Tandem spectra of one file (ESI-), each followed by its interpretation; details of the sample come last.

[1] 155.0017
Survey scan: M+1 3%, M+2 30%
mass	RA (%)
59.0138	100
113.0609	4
By mass alone: 59.0138 C2H3O2-. Formula candidates: C3H7O5S- (56% of fragment height). The first would be C3H8O5S as [M-H]-. RT 526 s. Energy setting: 30.

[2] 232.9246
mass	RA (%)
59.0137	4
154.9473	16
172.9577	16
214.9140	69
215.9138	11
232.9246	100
Reads as inorganic or metal-containing ion. RT 526 s. Energy setting: 30.

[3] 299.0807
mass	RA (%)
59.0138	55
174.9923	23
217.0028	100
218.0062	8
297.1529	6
Formula candidates: C10H19O8S- (65% of fragment height). Under C10H19O8S-: fragments: 217.0028 C4H9O8S-, 174.9923 C2H7O7S-, 59.0138 C2H3O2-. The spectrum may be mixed. RT 527 s. Energy setting: 30.

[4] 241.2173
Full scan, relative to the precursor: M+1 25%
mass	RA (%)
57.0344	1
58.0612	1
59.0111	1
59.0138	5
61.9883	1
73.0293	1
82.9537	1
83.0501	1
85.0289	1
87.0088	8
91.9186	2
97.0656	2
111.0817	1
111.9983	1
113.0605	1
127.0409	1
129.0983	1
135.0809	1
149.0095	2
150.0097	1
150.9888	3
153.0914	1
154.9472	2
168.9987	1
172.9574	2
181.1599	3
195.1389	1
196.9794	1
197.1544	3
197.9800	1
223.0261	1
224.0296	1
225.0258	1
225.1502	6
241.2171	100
Ion formula probably C15H29O2-. RT 527 s. Energy setting: 30.

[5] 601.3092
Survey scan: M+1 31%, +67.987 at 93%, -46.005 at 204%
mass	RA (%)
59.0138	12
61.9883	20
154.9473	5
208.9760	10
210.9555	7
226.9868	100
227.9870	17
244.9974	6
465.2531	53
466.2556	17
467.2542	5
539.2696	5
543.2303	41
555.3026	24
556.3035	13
Neutral losses: CH2O2 to 555.3026. By mass alone: 59.0138 C2H3O2-. RT 527 s. Energy setting: 30.

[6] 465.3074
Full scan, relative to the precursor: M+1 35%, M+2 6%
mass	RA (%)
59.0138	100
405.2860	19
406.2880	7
Neutral losses: C2H4O2 to 405.2860. Formula candidates: C23H45O9- (71% of fragment height). Under C23H45O9-: assigned ions: 405.2860 C21H41O7-, 59.0138 C2H3O2-. RT 528 s. Energy setting: 30.

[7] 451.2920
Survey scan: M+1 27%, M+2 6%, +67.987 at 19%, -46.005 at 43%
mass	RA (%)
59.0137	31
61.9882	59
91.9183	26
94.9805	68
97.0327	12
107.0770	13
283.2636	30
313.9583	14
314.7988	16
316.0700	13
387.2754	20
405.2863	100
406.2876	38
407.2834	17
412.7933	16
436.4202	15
Neutral losses: CH2O2 to 405.2863, CH2O2 + H2O to 387.2754. By mass alone: 59.0137 C2H3O2-. RT 528 s. Energy setting: 30.

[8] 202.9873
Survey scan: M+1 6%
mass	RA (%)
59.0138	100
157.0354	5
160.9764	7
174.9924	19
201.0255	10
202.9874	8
Neutral losses: CO to 174.9924. By mass alone: 59.0138 C2H3O2-. RT 528 s. Energy setting: 30.

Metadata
Instrument: Thermo Q Exactive Orbitrap
Run type: pooled QC
Run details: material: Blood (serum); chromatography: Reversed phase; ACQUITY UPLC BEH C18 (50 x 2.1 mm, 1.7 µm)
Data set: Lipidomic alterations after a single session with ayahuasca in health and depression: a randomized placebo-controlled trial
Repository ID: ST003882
